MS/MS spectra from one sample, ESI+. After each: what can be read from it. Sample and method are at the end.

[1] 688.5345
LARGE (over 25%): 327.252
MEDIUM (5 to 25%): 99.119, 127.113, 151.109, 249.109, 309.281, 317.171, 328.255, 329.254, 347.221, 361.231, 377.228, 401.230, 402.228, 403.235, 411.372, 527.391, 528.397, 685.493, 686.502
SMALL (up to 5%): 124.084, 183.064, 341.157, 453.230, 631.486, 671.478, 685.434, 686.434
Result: Likely formula C38H70O9 ([M+NH4]+, ion C38H74NO9+). Elutes at 9.5 min.
Peaks:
403.235 = C20H35O8+
347.221 = C21H31O4+
327.252 = C19H35O4+
309.281 = C20H37O2+
183.064 = C9H11O4+
Structure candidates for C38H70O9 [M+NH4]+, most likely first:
CCCCCCCC(=O)OCC(COCC(COC(=O)CCCCCCC)OC(=O)CCCCCCC)OC(=O)CCCCCCC (0.20)
CCCCC(CC)C(=O)OCC(COCC(COC(=O)C(CC)CCCC)OC(=O)C(CC)CCCC)OC(=O)C(CC)CCCC (in silico) (0.07)
something else (0.73)

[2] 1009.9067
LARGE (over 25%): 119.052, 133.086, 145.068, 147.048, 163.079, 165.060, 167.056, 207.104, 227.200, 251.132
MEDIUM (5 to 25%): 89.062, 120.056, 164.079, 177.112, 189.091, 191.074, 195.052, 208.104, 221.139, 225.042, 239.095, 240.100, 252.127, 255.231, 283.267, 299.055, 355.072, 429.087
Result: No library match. No formula scored well. By mass alone: 133.086 C6H13O3+. Commonly read as 133.086 (polyethylene glycol unit), though other structures fit. Elutes at 9.6 min.

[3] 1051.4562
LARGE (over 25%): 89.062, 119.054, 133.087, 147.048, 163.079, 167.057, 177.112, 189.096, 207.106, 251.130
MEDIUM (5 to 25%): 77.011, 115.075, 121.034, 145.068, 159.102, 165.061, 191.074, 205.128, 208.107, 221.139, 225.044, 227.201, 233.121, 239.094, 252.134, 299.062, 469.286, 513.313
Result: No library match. No formula scored well. By mass alone: 159.102 C8H15O3+, 133.087 C6H13O3+. Commonly read as 133.087 (polyethylene glycol unit), though other structures fit. Elutes at 9.7 min.

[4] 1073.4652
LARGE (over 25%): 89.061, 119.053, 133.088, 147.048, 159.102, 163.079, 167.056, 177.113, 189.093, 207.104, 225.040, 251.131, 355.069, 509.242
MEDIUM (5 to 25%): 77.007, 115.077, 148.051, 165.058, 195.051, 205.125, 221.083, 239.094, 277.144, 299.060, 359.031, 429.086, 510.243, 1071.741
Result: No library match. No formula scored well. By mass alone: 159.102 C8H15O3+, 89.061 C4H9O2+. Commonly read as 89.061 (polyethylene glycol unit), though other structures fit. Elutes at 9.9 min.

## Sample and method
Species: Homo sapiens
Acquired on: maXis
Preparation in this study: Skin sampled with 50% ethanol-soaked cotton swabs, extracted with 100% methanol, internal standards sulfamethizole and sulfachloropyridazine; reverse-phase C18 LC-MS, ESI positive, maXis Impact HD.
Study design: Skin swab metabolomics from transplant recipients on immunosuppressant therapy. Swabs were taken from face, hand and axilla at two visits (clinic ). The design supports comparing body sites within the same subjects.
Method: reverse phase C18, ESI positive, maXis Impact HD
Extract: methanol 100%
Material: face skin swab
Time: lab visit
Clinical group: transplant recipients, chronic illness
Treatment: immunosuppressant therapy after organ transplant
Side: Right
Project: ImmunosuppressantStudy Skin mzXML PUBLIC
